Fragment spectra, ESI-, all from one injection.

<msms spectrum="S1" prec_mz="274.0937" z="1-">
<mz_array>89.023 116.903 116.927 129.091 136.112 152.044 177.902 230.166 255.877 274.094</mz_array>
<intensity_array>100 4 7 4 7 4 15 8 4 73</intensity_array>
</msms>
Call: Composition C11H16NO7-; not identified further. A better scan would help confirm this. RT 532 s. Energy setting: 30.
Assigned peaks: m/z 89.023 C3H5O3-; m/z 129.091 C7H13O2-; m/z 274.094 precursor

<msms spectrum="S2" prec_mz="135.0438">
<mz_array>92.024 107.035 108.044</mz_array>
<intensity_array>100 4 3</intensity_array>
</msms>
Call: Ion C8H7O2-, likely [M-H]- of C8H8O2; structure open. The spectrum may be mixed. RT 532 s. Energy setting: 30.

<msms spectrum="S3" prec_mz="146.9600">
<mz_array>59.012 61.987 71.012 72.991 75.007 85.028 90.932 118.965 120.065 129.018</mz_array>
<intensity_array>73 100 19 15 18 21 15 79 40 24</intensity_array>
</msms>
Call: Mass differences fit CO to 118.965. Low-mass fragments fit 72.991 C2HO3-. Formula: undetermined. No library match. The spectrum may be mixed. RT 534 s. Energy setting: 30.

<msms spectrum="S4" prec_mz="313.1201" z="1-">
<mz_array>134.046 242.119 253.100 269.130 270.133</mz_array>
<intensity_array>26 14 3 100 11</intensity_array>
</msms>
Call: Mass differences fit CO2 to 269.130. Candidate ion formulas, none certain: C14H21N2O4S- (81% of fragment height). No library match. RT 535 s. Energy setting: 30.

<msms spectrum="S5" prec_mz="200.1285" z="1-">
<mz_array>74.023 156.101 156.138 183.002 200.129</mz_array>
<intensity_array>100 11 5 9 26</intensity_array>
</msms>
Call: [M-H]- of C10H19NO3; best candidate, uncertain: Capryloylglycine, CCCCCCCC(=O)NCC(=O)O. Class: Carboxylic acids and derivatives. RT 536 s. Energy setting: 30.
Assigned peaks: m/z 74.023 C2H4NO2-; m/z 156.101 C8H14NO2-; m/z 156.138 C9H18NO-; m/z 200.129 precursor
Structure candidates for C10H19NO3 [M-H]-, most likely first: Capryloylglycine, CCCCCCCC(=O)NCC(=O)O 55%; something else 45%

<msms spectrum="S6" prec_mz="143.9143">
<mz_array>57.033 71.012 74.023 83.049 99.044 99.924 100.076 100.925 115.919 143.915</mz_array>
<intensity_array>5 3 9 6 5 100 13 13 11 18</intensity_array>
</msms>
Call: Mass differences fit CO2 to 99.924. Formula: undetermined. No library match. The spectrum may be mixed. RT 537 s. Energy setting: 30.

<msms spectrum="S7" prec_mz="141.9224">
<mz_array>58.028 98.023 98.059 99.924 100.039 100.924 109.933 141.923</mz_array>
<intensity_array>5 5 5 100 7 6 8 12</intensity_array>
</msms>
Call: Reads as inorganic or metal-containing ion. A better scan would help confirm this. The spectrum may be mixed. RT 539 s. Energy setting: 30.

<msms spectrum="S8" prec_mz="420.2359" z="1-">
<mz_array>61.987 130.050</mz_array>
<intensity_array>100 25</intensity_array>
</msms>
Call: Candidate ion formulas, none certain: C23H34NO6- (78% of fragment height). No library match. RT 540 s. Energy setting: 30.

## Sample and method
Organism: Mus musculus
Acquired on: Thermo Q Exactive Orbitrap
Study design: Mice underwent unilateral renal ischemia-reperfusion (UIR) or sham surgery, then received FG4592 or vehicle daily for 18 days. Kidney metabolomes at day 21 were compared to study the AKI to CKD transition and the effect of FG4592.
Run details: treatment: unilateral ischemia-reperfusion (UIR); time: day 21 after surgery; material: kidney; method: negative mode; strain: C57BL/6
Data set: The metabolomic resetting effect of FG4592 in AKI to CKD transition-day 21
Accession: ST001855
